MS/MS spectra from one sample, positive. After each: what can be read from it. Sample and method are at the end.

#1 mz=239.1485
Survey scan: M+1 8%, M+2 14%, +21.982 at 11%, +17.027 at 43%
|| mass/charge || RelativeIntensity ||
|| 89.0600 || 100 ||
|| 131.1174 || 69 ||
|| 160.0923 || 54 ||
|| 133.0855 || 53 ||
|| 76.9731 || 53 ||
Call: [M+H]+ of C10H22O6; best candidate, uncertain: pentaethylene glycol, OCCOCCOCCOCCOCCO. RT = 11.3 min Energy setting: 50.

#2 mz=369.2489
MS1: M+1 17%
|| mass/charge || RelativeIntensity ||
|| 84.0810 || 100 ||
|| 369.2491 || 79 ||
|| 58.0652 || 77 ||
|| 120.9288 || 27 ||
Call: Tentative composition C18H33N4O4+. A better scan would help confirm this. RT = 11.3 min Energy setting: 50.

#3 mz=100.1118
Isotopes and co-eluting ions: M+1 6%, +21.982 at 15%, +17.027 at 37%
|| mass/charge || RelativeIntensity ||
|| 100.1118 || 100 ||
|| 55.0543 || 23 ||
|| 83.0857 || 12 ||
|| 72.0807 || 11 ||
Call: C6H14N+; most likely C6H13N as [M+H]+. No structure assigned. RT = 11.5 min Energy setting: 50.
Candidates for C6H13N [M+H]+, with the chance of each: Cyclohexylamine, NC1CCCCC1 12%; 2,2,3,3-tetramethylaziridine, CC1(C)NC1(C)C 4%; other 84%

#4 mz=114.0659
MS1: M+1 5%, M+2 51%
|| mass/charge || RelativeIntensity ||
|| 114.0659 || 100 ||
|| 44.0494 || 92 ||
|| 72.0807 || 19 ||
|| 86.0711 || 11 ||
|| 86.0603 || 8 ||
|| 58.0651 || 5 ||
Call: Peaks explained: 86.0711 C3H8N3+, 58.0651 C3H8N+, 44.0494 C2H6N+. Likely Creatinine, CN1CC(=O)NC1=N (C4H7N3O, [M+H]+). RT = 11.4 min Energy setting: 50.
Candidates for C4H7N3O [M+H]+, with the chance of each: Creatinine, CN1CC(=O)NC1=N 87%; other 13%

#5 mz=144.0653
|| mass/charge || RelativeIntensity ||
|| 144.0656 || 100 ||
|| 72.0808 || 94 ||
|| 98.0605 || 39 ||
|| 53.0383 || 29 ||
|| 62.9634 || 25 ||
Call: C6H10NO3+; most likely C6H9NO3 as [M+H]+. No structure assigned. The spectrum may be mixed. RT = 11.4 min Energy setting: 50.
Candidates for C6H9NO3 [M+H]+, with the chance of each: Trimethadione, CN1C(=O)OC(C)(C)C1=O 37%; [cyclopropyl(methyl)carbamoyl] formate, CN(C(=O)OC=O)C1CC1 4%; other 59%

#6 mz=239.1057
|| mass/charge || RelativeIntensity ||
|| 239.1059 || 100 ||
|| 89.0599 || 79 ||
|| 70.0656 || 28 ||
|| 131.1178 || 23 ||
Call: Tentatively 4-(2-Hydroxyethyl)-1-piperazineethanesulfonic acid, O=S(=O)(O)CCN1CCN(CCO)CC1 or a related isomer (C8H18N2O4S, [M+H]+). The spectrum may be mixed. RT = 11.4 min Energy setting: 50.
Candidates for C8H18N2O4S [M+H]+, with the chance of each: 4-(2-Hydroxyethyl)-1-piperazineethanesulfonic acid, O=S(=O)(O)CCN1CCN(CCO)CC1 48%; other 52%

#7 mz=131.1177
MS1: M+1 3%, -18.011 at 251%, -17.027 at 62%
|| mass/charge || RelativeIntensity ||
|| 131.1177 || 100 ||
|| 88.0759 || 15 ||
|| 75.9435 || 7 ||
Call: C6H15N2O+; most likely C6H14N2O as [M+H]+. No structure assigned. A better scan would help confirm this. RT = 11.4 min Energy setting: 50.
Candidates for C6H14N2O [M+H]+, with the chance of each: 1-Piperazineethanol, OCCN1CCNCC1 23%; other 77%

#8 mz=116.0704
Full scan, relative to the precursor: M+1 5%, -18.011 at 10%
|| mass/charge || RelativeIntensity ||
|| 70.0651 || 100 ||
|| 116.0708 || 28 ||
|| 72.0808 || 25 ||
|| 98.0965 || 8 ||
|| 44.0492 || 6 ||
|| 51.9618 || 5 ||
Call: Fragment formulas: 72.0808 C4H10N+, 70.0651 C4H8N+. C5H10NO2+; most likely C5H9NO2 as [M+H]+. No structure assigned. Likely class: Carboxylic acids and derivatives. RT = 11.4 min Energy setting: 50.
Candidates for C5H9NO2 [M+H]+, with the chance of each: Proline, O=C(O)C1CCCN1 36%; other 64%

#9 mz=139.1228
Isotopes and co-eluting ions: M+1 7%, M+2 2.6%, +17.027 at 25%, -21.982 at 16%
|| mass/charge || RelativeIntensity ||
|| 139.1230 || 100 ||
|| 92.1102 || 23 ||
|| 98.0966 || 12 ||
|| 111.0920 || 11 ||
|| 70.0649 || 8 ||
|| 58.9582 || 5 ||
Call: Assigned ions: 111.0920 C6H11N2+, 98.0966 C6H12N+, 70.0649 C4H8N+. Ion formula C8H15N2+; adduct and structure open. RT = 11.4 min Energy setting: 50.

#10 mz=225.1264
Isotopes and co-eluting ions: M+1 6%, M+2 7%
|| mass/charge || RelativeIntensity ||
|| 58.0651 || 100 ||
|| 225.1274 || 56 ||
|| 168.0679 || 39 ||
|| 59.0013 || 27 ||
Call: Ion formula C8H21N2O3S+; adduct and structure open. A better scan would help confirm this. RT = 11.4 min Energy setting: 50.
Candidates for C8H21N2O3S [M]+, with the chance of each: 3-aminopropyl-dimethyl-(3-sulfopropyl)azanium, C[N+](C)(CCCN)CCCS(=O)(=O)O 30%; other 70%

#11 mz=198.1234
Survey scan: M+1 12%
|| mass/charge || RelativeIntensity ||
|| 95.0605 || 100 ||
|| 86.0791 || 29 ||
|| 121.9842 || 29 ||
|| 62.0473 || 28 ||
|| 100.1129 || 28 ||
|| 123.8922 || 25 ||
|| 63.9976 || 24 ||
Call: Assigned ions: 100.1129 C6H14N+, 95.0605 C5H7N2+. Tentative composition C9H16N3O2+. RT = 11.4 min Energy setting: 50.

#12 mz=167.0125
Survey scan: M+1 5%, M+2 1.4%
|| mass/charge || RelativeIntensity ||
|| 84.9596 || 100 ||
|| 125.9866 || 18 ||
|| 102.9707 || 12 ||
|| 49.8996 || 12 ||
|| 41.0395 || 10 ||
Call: Reads as inorganic or metal-containing ion. RT = 11.4 min Energy setting: 50.

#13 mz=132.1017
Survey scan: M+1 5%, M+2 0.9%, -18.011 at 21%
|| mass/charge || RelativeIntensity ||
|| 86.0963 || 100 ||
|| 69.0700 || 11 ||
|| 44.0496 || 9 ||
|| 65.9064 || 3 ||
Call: [M+H]+ of C6H13NO2; probably Leucine, CC(C)CC(N)C(=O)O or a near isomer. RT = 11.4 min Energy setting: 50.
Candidates for C6H13NO2 [M+H]+, with the chance of each: Leucine, CC(C)CC(N)C(=O)O 82%; other 18%

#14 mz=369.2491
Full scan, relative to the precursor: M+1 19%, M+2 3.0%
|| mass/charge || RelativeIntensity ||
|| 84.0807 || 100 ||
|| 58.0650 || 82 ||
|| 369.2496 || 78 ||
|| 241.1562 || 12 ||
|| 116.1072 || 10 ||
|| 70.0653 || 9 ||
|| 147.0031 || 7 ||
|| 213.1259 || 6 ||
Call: Peaks explained: 116.1072 C6H14NO+, 84.0807 C5H10N+, 58.0650 C3H8N+. Tentative composition C18H33N4O4+. RT = 11.4 min Energy setting: 50.

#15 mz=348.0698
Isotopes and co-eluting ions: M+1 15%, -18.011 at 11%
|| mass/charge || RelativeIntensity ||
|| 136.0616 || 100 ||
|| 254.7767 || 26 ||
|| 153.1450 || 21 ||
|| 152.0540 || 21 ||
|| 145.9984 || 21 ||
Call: C10H15N5O7P+; most likely C10H14N5O7P as [M+H]+. No structure assigned. RT = 11.4 min Energy setting: 50.
Candidates for C10H14N5O7P [M+H]+, with the chance of each: 2'-Adenylic acid, Nc1ncnc2c1ncn2C1OC(CO)C(O)C1OP(=O)(O)O 30%; 3'-AMP, Nc1ncnc2c1ncn2C1OC(CO)C(OP(=O)(O)O)C1O 14%; other 56%

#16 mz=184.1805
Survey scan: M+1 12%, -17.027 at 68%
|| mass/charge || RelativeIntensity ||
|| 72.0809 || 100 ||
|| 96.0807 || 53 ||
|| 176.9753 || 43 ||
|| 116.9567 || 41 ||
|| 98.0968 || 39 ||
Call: Assigned ions: 98.0968 C6H12N+, 96.0807 C6H10N+, 72.0809 C4H10N+. C10H22N3+; most likely C10H21N3 as [M+H]+. No structure assigned. RT = 11.4 min Energy setting: 50.

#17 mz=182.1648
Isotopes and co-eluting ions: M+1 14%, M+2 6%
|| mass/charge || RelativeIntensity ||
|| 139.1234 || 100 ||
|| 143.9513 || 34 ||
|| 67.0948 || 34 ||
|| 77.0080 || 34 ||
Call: Ion formula C10H20N3+; adduct and structure open. A better scan would help confirm this. Much of the strong signal is not assigned to this ion. RT = 11.4 min Energy setting: 50.

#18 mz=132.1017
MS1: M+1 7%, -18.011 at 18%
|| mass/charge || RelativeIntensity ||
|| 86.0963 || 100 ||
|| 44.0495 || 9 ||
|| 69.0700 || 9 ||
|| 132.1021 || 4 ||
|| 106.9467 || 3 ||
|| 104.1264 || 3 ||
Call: Fragments: 86.0963 C5H12N+, 69.0700 C5H9+, 44.0495 C2H6N+. [M+H]+ of C6H13NO2; probably Leucine, CC(C)CC(N)C(=O)O or a near isomer. RT = 11.5 min Energy setting: 50.
Candidates for C6H13NO2 [M+H]+, with the chance of each: Leucine, CC(C)CC(N)C(=O)O 82%; other 18%

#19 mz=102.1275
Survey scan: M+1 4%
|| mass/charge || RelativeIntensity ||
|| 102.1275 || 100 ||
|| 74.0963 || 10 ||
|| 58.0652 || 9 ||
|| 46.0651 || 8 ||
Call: Assigned ions: 74.0963 C4H12N+, 58.0652 C3H8N+. Likely Triethylamine, CCN(CC)CC (C6H15N, [M+H]+). RT = 11.3 min Energy setting: 50.
Candidates for C6H15N [M+H]+, with the chance of each: Triethylamine, CCN(CC)CC 71%; other 29%

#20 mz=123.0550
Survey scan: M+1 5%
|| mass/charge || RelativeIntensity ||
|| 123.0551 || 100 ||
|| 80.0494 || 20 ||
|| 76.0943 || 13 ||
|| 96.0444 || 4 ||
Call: C6H7N2O+; most likely C6H6N2O as [M+H]+. No structure assigned. RT = 11.4 min Energy setting: 50.
Candidates for C6H6N2O [M+H]+, with the chance of each: Nicotinamide, NC(=O)c1cccnc1 48%; Isonicotinamide, NC(=O)c1ccncc1 9%; other 43%

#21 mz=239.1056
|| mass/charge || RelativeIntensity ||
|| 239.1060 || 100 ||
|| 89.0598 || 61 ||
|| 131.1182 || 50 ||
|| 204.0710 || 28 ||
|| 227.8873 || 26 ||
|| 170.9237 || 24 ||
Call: C8H19N2O4S+; most likely C8H18N2O4S as [M+H]+. No structure assigned. The spectrum may be mixed. RT = 11.4 min Energy setting: 50.
Candidates for C8H18N2O4S [M+H]+, with the chance of each: 4-(2-Hydroxyethyl)-1-piperazineethanesulfonic acid, O=S(=O)(O)CCN1CCN(CCO)CC1 48%; other 52%

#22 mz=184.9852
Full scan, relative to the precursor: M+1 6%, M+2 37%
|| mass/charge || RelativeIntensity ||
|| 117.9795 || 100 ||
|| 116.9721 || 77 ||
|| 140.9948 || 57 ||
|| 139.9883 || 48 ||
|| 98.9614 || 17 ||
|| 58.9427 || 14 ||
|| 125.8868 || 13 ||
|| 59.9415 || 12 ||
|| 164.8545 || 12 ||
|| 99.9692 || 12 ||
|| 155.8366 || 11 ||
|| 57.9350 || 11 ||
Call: Reads as inorganic or metal-containing ion. RT = 11.4 min Energy setting: 50.

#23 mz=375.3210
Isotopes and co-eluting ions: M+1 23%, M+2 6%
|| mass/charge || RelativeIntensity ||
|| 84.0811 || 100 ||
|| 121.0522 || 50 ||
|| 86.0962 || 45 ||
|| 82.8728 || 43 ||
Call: Tentative composition C20H43N2O4+. A better scan would help confirm this. RT = 11.4 min Energy setting: 50.

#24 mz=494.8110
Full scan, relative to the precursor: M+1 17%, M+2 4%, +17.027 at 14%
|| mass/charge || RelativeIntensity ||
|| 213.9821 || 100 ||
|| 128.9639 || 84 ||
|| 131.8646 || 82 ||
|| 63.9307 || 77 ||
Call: Reads as inorganic or metal-containing ion. RT = 11.4 min Energy setting: 50.

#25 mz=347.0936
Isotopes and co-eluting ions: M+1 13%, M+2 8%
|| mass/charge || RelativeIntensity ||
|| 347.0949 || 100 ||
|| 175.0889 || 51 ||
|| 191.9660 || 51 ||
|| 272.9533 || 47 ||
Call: Ion formula C10H23N2O7S2+; adduct and structure open. A better scan would help confirm this. RT = 11.4 min Energy setting: 50.

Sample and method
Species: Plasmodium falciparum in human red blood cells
MS platform: Thermo Orbitrap Exploris 240
Treatment: vehicle (DMSO)
Health: infected
Material: red blood cells
Time: 8 h
Strain: PfD7-GFP
Run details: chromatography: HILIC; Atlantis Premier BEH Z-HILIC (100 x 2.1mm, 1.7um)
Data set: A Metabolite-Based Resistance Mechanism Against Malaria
